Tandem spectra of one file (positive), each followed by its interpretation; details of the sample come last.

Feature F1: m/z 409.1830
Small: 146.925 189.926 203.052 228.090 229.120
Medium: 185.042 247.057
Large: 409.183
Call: Ion formula probably C19H30NaO8+. Eluted at 235 s.
Peaks:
m/z 409.183 precursor
m/z 247.057 C11H12NaO5+
m/z 229.120 C13H18NaO2+
m/z 203.052 C6H12NaO6+
m/z 185.042 C6H10NaO5+

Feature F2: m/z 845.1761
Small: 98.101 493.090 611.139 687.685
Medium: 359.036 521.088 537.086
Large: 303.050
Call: Ion formula probably C38H37O22+. Eluted at 246 s.
Peaks:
m/z 537.086 C23H21O15+
m/z 303.050 C15H11O7+

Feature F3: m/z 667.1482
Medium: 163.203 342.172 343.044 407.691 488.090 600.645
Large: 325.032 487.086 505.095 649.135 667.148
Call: Ion C27H32NaO18+, likely [M+Na]+ of C27H32O18; structure open. Eluted at 116 s.
Peaks:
m/z 667.148 precursor
m/z 649.135 C27H30NaO17+ (H2O lost)
m/z 505.095 C21H22NaO13+
m/z 487.086 C21H20NaO12+
m/z 325.032 C15H10NaO7+
Possible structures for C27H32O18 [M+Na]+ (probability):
O=C(C=Cc1ccc(O)cc1)C1C(=O)C(OC2OC(CO)C(O)C(O)C2O)C(=O)C(O)(OC2OC(CO)C(O)C(O)C2O)C1=O, p=0.23
not listed, p=0.77

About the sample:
Organism or sample type: Monolena
Mass spectrometer: Orbitrap Fusion
Material: stem
Setting: botanical garden, adult live plants
Project: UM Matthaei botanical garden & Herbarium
Keywords: Plant peptides
